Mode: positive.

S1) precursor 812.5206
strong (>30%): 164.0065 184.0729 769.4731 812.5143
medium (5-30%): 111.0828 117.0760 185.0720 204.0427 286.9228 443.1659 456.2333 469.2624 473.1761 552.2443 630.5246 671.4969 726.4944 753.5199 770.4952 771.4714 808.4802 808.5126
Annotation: Ion formula probably C47H75NO8P+. Retention 553 s.

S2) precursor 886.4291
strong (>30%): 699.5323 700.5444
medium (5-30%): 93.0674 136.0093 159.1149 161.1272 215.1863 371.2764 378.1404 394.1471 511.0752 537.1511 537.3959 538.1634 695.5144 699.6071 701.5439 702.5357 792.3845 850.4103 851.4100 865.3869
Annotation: Precursor loses 2 H2O to 850.4103. Formula: undetermined. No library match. Retention 555 s.

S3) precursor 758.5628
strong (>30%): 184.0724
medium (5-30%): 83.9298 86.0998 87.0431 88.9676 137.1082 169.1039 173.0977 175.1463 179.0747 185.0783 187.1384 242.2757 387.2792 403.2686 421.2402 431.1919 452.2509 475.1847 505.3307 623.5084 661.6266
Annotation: Low-mass fragments fit 137.1082 C8H13N2+, 87.0431 C4H7O2+. Formula: undetermined. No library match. Retention 567 s.

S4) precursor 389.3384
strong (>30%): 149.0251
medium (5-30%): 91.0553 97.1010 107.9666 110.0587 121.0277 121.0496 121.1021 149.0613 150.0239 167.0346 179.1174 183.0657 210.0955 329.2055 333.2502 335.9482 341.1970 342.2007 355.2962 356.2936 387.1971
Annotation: Low-mass fragments fit 121.1021 C9H13+, 97.1010 C7H13+. Formula: undetermined. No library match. Retention 593 s.

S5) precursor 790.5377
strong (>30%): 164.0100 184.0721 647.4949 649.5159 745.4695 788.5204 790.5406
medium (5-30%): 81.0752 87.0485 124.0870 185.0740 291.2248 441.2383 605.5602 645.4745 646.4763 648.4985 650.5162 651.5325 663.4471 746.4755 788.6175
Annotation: Ion formula probably C45H77NO8P+. Retention 599 s.

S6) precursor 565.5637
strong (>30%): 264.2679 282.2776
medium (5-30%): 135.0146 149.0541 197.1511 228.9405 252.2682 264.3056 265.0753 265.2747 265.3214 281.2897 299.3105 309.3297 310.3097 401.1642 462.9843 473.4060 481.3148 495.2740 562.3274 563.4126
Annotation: Ion formula probably C36H73N2O2+. A better scan would help confirm this. Much of the strong signal is not assigned to this ion. Retention 678 s.

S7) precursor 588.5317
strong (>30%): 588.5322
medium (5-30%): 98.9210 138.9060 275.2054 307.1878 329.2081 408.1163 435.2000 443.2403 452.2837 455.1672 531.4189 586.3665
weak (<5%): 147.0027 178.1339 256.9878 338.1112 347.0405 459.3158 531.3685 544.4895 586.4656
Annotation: Ion formula C36H71NNaO3+; adduct and structure open. This ion alone may not settle the call. Retention 686 s.

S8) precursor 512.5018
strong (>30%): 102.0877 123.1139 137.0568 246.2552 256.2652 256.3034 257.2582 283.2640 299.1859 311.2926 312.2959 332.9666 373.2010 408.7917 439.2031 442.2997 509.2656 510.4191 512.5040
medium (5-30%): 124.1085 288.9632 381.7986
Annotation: Ion formula probably C32H66NO3+. A better scan would help confirm this. Much of the strong signal is not assigned to this ion. Retention 773 s.

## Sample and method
Organism or sample type: Mus musculus
Acquired on: maXis
Preparation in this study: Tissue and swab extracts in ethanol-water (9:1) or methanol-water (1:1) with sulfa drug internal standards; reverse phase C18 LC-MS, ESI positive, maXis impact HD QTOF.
Sex: female
Extract: methanol-water (1:1)
Method: extraction methanol-water (1:1); C18 positive ESI
Health: healthy
Genotype: germ free
Data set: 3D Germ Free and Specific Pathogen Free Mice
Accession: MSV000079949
